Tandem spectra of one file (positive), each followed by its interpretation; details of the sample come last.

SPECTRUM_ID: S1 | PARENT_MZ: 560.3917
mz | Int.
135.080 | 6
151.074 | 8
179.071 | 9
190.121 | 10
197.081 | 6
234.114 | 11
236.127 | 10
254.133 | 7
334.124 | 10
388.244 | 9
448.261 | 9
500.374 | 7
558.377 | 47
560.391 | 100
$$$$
Ion formula probably C31H55NNaO6+. A better scan would help confirm this. It comes off at 618 s.

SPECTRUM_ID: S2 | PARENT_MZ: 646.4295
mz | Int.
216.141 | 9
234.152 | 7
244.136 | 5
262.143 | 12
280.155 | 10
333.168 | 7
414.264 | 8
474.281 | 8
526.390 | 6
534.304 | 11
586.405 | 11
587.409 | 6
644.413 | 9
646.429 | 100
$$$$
C35H61NNaO8+; most likely C35H61NO8 as [M+Na]+. No structure assigned. A better scan would help confirm this. (p = 0.71). It comes off at 619 s.
Assigned peaks: 646.429 precursor; 586.405 C33H57NNaO6+; 534.304 C27H45NNaO8+; 474.281 C25H41NNaO6+; 414.264 C23H37NNaO4+

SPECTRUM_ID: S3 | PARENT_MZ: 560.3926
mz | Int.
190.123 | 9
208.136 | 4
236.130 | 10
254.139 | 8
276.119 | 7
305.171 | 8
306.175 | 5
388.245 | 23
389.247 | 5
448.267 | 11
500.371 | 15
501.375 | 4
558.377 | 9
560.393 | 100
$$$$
C31H55NNaO6+; most likely C31H55NO6 as [M+Na]+. No structure assigned. (p = 0.82). It comes off at 622 s.
Assigned peaks: 560.393 precursor; 500.371 C29H51NNaO4+; 448.267 C23H39NNaO6+; 388.245 C21H35NNaO4+; 305.171 C16H26NaO4+; 254.139 C13H20NO4+; 236.130 C13H18NO3+; 190.123 C12H16NO+

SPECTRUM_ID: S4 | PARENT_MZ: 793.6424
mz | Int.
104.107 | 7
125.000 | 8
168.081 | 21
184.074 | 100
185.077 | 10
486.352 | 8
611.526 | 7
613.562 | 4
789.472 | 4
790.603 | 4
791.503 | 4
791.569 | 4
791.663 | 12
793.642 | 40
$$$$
Ion formula probably C43H90N2O8P+. (p = 0.65). It comes off at 636 s.
Assigned peaks: 793.642 precursor; 184.074 C5H15NO4P+; 168.081 C12H10N+; 125.000 C2H6O4P+; 104.107 C5H14NO+

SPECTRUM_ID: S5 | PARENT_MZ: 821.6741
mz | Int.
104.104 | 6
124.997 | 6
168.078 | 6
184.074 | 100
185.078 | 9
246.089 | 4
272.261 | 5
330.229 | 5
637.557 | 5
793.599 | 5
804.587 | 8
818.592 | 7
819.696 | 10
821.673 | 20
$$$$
Ion formula probably C45H94N2O8P+. (p = 0.62). It comes off at 640 s.
Assigned peaks: 821.673 precursor; 637.557 C36H78O6P+; 330.229 C17H32NO5+; 272.261 C16H34NO2+; 246.089 C10H17NO4P+; 184.074 C5H15NO4P+; 168.078 C5H15NO3P+

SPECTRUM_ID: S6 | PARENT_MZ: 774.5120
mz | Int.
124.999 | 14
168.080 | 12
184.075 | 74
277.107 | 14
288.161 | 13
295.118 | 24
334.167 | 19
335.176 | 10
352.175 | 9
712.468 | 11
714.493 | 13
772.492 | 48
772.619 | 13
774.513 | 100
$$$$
Ion formula probably C44H73NO8P+. A better scan would help confirm this. (p = 0.60). It comes off at 645 s.
Assigned peaks: 774.513 precursor; 712.468 C42H67NO6P+; 335.176 C19H28O3P+; 334.167 C18H24NO5+; 288.161 C17H22NO3+

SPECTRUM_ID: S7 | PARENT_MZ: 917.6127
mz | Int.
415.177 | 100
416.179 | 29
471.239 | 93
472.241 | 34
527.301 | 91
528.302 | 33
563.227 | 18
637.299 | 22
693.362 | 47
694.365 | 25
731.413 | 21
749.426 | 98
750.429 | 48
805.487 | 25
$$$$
Tentatively CC(C)(C)c1cc(CCC(=O)OCC(CO)(COC(=O)CCc2cc(C(C)(C)C)c(O)c(C(C)(C)C)c2)COC(=O)CCc2cc(C(C)(C)C)c(O)c(C(C)(C)C)c2)cc(C(C)(C)C)c1O (C56H84O10, [M+H]+). (p = 0.66). It comes off at 647 s.
Structure candidates for C56H84O10 [M+H]+, most likely first: CC(C)(C)c1cc(CCC(=O)OCC(CO)(COC(=O)CCc2cc(C(C)(C)C)c(O)c(C(C)(C)C)c2)COC(=O)CCc2cc(C(C)(C)C)c(O)c(C(C)(C)C)c2)cc(C(C)(C)C)c1O: 0.66; not listed: 0.34
Assigned peaks: 805.487 C48H69O10+; 749.426 C44H61O10+; 731.413 C44H59O9+; 693.362 C40H53O10+; 637.299 C36H45O10+; 563.227 C32H35O9+; 527.301 C31H43O7+; 471.239 C27H35O7+; 415.177 C23H27O7+

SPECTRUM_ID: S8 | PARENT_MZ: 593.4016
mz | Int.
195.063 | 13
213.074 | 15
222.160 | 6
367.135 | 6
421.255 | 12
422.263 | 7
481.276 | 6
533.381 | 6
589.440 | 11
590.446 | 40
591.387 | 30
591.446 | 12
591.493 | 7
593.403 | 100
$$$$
Ion formula probably C32H58NaO8+. It comes off at 648 s.

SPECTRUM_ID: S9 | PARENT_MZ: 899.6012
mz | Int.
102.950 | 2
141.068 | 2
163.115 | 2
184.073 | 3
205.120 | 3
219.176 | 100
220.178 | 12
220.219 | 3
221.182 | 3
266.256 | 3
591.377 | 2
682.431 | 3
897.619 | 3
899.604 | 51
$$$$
Ion formula probably C56H83O9+. This ion alone may not settle the call. (p = 0.69). It comes off at 648 s.
Assigned peaks: 899.604 precursor; 219.176 C15H23O+

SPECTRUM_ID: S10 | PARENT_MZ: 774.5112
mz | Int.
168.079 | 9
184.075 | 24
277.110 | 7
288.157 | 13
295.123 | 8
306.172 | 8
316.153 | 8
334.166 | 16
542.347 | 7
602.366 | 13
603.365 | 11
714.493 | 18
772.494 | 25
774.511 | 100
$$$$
Ion formula probably C44H73NO8P+. A better scan would help confirm this. (p = 0.72). It comes off at 649 s.
Assigned peaks: 774.511 precursor; 306.172 C17H24NO4+; 288.157 C10H27NO6P+; 184.075 C12H10NO+; 168.079 C5H15NO3P+

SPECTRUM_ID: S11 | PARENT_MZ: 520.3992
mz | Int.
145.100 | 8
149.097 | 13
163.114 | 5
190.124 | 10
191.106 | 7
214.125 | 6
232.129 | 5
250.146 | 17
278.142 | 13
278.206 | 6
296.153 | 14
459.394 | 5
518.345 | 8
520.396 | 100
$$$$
Ion formula probably C31H54NO5+. A better scan would help confirm this. It comes off at 651 s.

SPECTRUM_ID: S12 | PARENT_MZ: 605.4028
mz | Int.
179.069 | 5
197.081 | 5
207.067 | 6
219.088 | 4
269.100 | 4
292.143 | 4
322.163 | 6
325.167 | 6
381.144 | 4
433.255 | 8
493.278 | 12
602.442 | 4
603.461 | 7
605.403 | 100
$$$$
C33H58NaO8+; most likely C33H58O8 as [M+Na]+. No structure assigned. A better scan would help confirm this. (p = 0.73). It comes off at 652 s.
Assigned peaks: 605.403 precursor; 493.278 C25H42NaO8+; 433.255 C23H38NaO6+; 325.167 C17H25O6+; 269.100 C11H18NaO6+; 219.088 C9H15O6+; 207.067 C11H11O4+; 197.081 C10H13O4+; 179.069 C8H12NaO3+

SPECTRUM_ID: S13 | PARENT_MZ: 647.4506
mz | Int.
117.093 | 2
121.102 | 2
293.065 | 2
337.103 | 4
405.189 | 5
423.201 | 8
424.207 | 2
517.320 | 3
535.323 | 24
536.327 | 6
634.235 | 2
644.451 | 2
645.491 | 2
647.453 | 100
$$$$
Small ions: 121.102 C9H13+. Candidate ion formulas, none certain: C38H63O8+, score 0.37. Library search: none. It comes off at 667 s.

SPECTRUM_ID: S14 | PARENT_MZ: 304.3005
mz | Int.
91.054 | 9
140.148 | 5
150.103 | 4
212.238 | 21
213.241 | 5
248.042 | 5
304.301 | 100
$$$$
[M]+ of C21H38N; a weak lead is Benzododecinium, CCCCCCCCCCCC[N+](C)(C)Cc1ccccc1 or something close to it. Likely class: Benzene and substituted derivatives. A better scan would help confirm this. (p = 0.56). It comes off at 671 s.
Structure candidates for C21H38N [M]+, most likely first: Benzododecinium, CCCCCCCCCCCC[N+](C)(C)Cc1ccccc1: 0.56; benzyl-decyl-diethylazanium, CCCCCCCCCC[N+](CC)(CC)Cc1ccccc1: 0.08; not listed: 0.36
Assigned peaks: 304.301 precursor; 212.238 C14H30N+; 91.054 C7H7+

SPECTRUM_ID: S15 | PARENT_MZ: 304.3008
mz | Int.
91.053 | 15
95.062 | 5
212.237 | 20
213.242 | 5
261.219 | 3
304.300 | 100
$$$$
Ion formula C21H38N+; adduct and structure open. A better scan would help confirm this. It comes off at 673 s.

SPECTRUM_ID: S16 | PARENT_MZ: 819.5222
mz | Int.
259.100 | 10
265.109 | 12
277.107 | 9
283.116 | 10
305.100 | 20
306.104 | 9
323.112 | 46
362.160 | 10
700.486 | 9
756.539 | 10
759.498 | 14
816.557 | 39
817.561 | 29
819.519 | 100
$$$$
C44H76NaO12+; most likely C44H76O12 as [M+Na]+. No structure assigned. (p = 0.76). It comes off at 681 s.
Assigned peaks: 819.519 precursor; 759.498 C42H72NaO10+; 265.109 C14H17O5+

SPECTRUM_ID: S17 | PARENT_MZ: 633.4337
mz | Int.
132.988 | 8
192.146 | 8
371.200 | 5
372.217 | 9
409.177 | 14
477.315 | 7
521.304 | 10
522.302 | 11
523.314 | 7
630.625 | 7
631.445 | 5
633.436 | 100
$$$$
Ion formula probably C35H62NaO8+. It comes off at 681 s.

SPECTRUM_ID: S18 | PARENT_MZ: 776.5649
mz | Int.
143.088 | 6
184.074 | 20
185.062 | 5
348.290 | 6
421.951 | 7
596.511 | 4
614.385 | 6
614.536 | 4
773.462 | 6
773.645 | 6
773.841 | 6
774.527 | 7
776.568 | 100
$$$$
Ion formula probably C45H79NO7P+. A better scan would help confirm this. It comes off at 686 s.

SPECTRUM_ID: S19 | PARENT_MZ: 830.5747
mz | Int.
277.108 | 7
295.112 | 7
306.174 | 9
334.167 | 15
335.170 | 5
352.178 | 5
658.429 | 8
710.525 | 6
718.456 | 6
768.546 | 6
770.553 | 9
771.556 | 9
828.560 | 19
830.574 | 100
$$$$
Neutral losses: C2H4O2 to 770.553. Formula: undetermined. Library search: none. It comes off at 696 s.

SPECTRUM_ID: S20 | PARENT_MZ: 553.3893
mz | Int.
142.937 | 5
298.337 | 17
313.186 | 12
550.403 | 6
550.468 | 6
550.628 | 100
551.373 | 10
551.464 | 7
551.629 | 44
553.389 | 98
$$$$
Ion formula probably C30H58NaO5S+. A better scan would help confirm this. Some main peaks are unassigned, so the spectrum may be mixed. It comes off at 696 s.

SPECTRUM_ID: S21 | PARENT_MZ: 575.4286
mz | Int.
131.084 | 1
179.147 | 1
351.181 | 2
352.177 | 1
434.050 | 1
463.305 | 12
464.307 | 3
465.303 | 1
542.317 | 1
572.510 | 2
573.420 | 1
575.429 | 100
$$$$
Ion formula probably C33H60NaO6+. A better scan would help confirm this. (p = 0.71). It comes off at 718 s.
Assigned peaks: 575.429 precursor; 463.305 C25H44NaO6+; 351.181 C17H28NaO6+

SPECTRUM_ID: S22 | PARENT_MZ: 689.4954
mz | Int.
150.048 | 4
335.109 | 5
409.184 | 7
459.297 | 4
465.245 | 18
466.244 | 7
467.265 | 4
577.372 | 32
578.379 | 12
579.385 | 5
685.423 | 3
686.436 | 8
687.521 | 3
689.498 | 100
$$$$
Candidate ion formulas, none certain: C39H70NaO8+, score 0.16. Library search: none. It comes off at 747 s.

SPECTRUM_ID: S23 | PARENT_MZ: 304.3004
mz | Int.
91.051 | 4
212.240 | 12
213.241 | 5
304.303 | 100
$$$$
Ion formula C21H38N+; adduct and structure open. A better scan would help confirm this. It comes off at 766 s.

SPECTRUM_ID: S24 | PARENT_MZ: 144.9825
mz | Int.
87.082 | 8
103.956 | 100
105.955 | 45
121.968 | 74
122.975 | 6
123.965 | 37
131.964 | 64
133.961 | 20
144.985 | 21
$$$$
Likely inorganic or metal-containing ion. (p = 0.80). It comes off at 806 s.

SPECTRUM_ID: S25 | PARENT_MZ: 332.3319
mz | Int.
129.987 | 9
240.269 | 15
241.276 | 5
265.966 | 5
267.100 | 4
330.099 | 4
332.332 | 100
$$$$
[M]+ of C23H42N; a weak lead is Benzyl-dimethyl-tetradecylammonium, CCCCCCCCCCCCCC[N+](C)(C)Cc1ccccc1 or something close to it. It comes off at 848 s.

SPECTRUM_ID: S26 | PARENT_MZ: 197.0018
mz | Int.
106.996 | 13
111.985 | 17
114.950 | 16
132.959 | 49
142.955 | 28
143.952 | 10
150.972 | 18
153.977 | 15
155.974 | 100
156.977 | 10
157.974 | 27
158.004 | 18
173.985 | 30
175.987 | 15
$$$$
Ion formula probably C7H5N2O3S+. Some main peaks are unassigned, so the spectrum may be mixed. It comes off at 867 s.

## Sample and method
Sample origin: Tunicata
MS platform: Bruker Maxis qTOF
Preparation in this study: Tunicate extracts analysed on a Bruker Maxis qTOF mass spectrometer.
Run details: setting: South Africa marine collection; material: tunicate extract; method: Bruker Maxis qTOF
Project: South African Tunicate Collection
Repository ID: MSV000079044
